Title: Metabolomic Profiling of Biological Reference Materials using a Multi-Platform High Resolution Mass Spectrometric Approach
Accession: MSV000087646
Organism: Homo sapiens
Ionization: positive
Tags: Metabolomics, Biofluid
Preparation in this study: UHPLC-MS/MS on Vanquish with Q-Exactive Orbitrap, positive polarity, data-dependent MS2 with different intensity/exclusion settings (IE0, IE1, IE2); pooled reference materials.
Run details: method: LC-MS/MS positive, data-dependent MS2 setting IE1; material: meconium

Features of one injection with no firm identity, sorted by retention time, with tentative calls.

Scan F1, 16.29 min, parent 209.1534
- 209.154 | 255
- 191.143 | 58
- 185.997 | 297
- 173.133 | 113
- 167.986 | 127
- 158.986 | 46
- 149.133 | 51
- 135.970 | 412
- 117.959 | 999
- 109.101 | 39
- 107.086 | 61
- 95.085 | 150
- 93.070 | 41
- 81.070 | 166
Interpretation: Best ion formula, uncertain: C13H21O2+. Some main peaks are unassigned, so the spectrum may be mixed.

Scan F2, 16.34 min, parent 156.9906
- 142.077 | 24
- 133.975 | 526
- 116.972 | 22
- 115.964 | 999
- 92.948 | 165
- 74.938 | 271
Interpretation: Likely inorganic or metal-containing ion. (p = 0.80)

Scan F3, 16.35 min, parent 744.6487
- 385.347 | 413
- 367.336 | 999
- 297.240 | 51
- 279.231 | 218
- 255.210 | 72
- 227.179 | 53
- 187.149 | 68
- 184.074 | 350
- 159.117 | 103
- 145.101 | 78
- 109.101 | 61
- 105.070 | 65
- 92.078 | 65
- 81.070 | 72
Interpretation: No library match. No formula scored well. Fragments with one fitting formula: 159.117 C12H15+, 145.101 C11H13+, 109.101 C8H13+, 105.070 C8H9+, 81.070 C6H9+.

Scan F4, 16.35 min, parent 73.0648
- 73.065 | 253 "C4H9O+ precursor"
- 66.946 | 35
- 63.282 | 36
- 57.540 | 32
- 56.050 | 77
- 55.055 | 999 "C4H7+ (H2O lost)"
Interpretation: C4H9O+; most likely C4H8O as [M+H]+. No structure assigned. (p = 0.82).
Candidates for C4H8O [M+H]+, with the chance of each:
- 37% 2-methylpropanal, CC(C)C=O
- 14% Butanone, CCC(C)=O
- 8% Butanal, CCCC=O
- 41% something else

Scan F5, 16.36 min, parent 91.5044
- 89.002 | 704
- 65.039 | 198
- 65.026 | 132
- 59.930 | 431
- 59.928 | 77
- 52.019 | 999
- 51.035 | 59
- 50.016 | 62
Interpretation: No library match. No formula scored well.

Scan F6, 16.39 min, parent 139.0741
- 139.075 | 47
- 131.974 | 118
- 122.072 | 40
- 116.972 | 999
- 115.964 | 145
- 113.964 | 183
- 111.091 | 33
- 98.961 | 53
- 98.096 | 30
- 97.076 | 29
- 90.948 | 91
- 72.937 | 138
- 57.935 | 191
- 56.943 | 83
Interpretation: Likely inorganic or metal-containing ion. (p = 0.80)

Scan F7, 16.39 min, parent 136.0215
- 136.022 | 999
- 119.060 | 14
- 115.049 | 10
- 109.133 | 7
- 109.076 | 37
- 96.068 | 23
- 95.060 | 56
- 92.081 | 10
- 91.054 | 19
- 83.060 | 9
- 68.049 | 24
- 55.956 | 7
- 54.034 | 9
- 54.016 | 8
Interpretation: Best ion formula, uncertain: C7H6NS+.

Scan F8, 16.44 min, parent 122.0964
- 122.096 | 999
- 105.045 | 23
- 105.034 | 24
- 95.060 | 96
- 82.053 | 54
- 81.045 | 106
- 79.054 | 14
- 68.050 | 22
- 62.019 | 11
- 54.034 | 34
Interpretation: C8H12N+; most likely C8H11N as [M+H]+. No structure assigned.

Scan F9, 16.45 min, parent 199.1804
- 199.180 | 751 "C11H23N2O+ precursor"
- 181.115 | 95
- 179.228 | 44
- 158.154 | 132 "C9H20NO+ (C2H3N lost)"
- 100.076 | 336 "C5H10NO+ (C6H13N lost)"
- 92.078 | 40
- 74.096 | 999 "C4H12N+"
Interpretation: C11H23N2O+; most likely C11H22N2O as [M+H]+. No structure assigned. (p = 0.83).
Candidates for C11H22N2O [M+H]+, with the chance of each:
- 19% 3-cyclohexyl-1,1-diethylurea, CCN(CC)C(=O)NC1CCCCC1
- 81% something else

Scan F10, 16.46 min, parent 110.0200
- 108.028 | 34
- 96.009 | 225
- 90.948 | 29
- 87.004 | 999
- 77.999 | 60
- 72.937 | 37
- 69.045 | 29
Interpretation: Reads as magnesium adduct ion (MgC2H4N3O+). (p = 0.92)

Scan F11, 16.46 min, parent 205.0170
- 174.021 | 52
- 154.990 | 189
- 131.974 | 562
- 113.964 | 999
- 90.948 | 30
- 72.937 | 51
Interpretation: Likely inorganic or metal-containing ion. (p = 0.80)

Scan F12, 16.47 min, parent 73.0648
- 73.065 | 255 "C4H9O+ precursor"
- 71.483 | 32
- 57.387 | 26
- 56.050 | 92
- 55.055 | 999 "C4H7+ (H2O lost)"
- 52.841 | 34
Interpretation: C4H9O+; most likely C4H8O as [M+H]+. No structure assigned. (p = 0.97).
Candidates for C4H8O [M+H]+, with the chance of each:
- 16% Butanone, CCC(C)=O
- 13% 2-methylpropanal, CC(C)C=O
- 7% Tetrahydrofuran, C1CCOC1
- 6% 3-Buten-1-ol, C=CCCO
- 3% Cyclobutanol, OC1CCC1
- 55% something else

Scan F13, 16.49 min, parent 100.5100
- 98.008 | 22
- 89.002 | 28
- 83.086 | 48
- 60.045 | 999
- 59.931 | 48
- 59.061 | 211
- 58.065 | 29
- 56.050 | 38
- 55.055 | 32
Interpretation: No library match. No formula scored well.

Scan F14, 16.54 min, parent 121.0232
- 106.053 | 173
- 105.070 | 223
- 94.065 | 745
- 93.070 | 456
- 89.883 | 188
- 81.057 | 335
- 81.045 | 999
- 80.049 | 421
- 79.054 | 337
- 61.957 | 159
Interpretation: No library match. No formula scored well.

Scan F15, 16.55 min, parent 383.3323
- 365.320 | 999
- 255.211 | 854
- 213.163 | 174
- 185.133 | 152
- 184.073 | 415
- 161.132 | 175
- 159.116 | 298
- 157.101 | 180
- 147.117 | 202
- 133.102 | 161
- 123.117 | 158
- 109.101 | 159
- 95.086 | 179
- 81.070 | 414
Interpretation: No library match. No formula scored well. Fragments with one fitting formula: 159.116 C12H15+, 157.101 C12H13+, 147.117 C11H15+, 133.102 C10H13+, 123.117 C9H15+, 109.101 C8H13+, 95.086 C7H11+, 81.070 C6H9+.

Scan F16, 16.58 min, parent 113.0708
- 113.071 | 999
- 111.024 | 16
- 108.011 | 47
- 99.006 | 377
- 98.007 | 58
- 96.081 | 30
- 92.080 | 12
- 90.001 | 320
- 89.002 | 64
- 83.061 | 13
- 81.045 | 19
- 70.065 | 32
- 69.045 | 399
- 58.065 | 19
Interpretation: C5H9N2O+; most likely C5H8N2O as [M+H]+. No structure assigned.

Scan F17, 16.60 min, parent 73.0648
- 73.065 | 247 "C4H9O+ precursor"
- 60.812 | 29
- 56.050 | 78
- 55.055 | 999 "C4H7+ (H2O lost)"
- 52.155 | 33
Interpretation: C4H9O+; most likely C4H8O as [M+H]+. No structure assigned. (p = 0.97).
Candidates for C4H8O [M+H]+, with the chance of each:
- 16% Butanone, CCC(C)=O
- 13% 2-methylpropanal, CC(C)C=O
- 7% Tetrahydrofuran, C1CCOC1
- 6% 3-Buten-1-ol, C=CCCO
- 3% Cyclobutanol, OC1CCC1
- 55% something else

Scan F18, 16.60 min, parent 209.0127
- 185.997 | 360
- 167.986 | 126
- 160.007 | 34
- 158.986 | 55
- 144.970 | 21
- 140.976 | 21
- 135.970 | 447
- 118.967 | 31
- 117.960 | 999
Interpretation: Likely inorganic or metal-containing ion. (p = 0.80)

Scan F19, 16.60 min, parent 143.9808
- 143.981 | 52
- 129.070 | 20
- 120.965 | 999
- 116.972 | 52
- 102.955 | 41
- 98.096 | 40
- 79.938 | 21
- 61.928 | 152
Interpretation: Likely inorganic or metal-containing ion. This scan alone may not settle the call. (p = 0.78)

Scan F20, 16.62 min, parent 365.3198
- 365.320 | 999 "C27H41+ precursor"
- 253.194 | 52
- 213.164 | 50 "C16H21+"
- 211.148 | 55 "C16H19+"
- 199.148 | 67 "C15H19+"
- 159.116 | 58 "C12H15+"
- 157.101 | 140 "C12H13+"
- 147.117 | 47 "C11H15+"
- 145.101 | 50 "C11H13+"
- 133.101 | 57 "C10H13+"
- 111.117 | 51 "C8H15+"
- 95.085 | 60 "C7H11+"
- 81.070 | 104 "C6H9+"
- 69.070 | 59 "C5H9+"
Interpretation: C27H41+; most likely C27H44O2 as [M+H-2H2O]+. No structure assigned. (p = 0.84).
Candidates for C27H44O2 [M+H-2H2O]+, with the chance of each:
- 5% cholesta-5,7-dien-3beta,25-diol, CC(CCCC(C)(C)O)C1CCC2C3=CC=C4CC(O)CCC4(C)C3CCC21C
- 4% CC(C)CCC(O)C(C)C1CCC2C3=CC=C4CC(O)CCC4(C)C3CCC21C
- 4% CC(C)CCCC(C)(O)C1CCC2C3=CC=C4CC(O)CCC4(C)C3CCC21C
- 4% CC(C)CCCC(C)C1CCC2C3C=CC4=CC(O)CC(O)C4(C)C3CCC12C
- 83% something else

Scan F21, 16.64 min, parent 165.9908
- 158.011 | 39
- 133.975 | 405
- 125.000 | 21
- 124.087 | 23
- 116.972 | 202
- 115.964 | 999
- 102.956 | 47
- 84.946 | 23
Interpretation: Likely inorganic or metal-containing ion. (p = 0.80)

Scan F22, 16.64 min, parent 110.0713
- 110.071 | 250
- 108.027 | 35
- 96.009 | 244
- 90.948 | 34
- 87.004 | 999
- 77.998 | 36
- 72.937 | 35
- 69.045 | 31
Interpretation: Best ion formula, uncertain: C5H8N3+. This scan alone may not settle the call. Some main peaks are unassigned, so the spectrum may be mixed.

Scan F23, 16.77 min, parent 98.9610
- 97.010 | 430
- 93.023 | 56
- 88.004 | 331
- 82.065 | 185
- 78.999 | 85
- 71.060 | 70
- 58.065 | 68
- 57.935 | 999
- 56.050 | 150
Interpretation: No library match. No formula scored well.

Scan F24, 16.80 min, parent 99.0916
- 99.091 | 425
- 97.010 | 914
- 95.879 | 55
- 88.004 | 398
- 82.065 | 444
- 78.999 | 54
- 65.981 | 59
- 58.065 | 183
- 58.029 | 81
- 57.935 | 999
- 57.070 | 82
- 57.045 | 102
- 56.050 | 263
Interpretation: C5H11N2+; most likely C5H10N2 as [M+H]+. No structure assigned.

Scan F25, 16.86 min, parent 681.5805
- 495.281 | 80
- 474.990 | 70
- 385.345 | 756 "C27H45O+"
- 367.336 | 999 "C27H43+"
- 279.231 | 431 "C18H31O2+"
- 184.074 | 84
- 159.116 | 187 "C12H15+"
- 159.032 | 76
- 147.117 | 74 "C11H15+"
- 99.080 | 64 "C6H11O+"
- 95.085 | 128 "C7H11+"
- 81.070 | 155 "C6H9+"
- 66.046 | 73
- 62.930 | 72
Interpretation: Best ion formula, uncertain: C45H77O4+. (p = 0.51)

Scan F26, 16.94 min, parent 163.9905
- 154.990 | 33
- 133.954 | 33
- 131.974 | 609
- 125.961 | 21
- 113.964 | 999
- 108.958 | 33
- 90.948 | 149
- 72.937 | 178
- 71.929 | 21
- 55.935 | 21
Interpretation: Likely inorganic or metal-containing ion. (p = 0.80)

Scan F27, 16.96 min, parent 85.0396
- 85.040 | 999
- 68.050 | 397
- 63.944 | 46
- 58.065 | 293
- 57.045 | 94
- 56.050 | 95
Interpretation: Best ion formula, uncertain: C3H5N2O+. This scan alone may not settle the call.

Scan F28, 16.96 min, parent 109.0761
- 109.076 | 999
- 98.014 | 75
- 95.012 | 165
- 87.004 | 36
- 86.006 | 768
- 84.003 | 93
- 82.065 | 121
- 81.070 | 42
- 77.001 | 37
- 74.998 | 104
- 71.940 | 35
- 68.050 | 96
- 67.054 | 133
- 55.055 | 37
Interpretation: Composition C6H9N2+; not identified further. This scan alone may not settle the call.

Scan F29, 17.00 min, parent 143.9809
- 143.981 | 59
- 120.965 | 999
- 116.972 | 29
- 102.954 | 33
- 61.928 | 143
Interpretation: Likely inorganic or metal-containing ion. (p = 0.80)
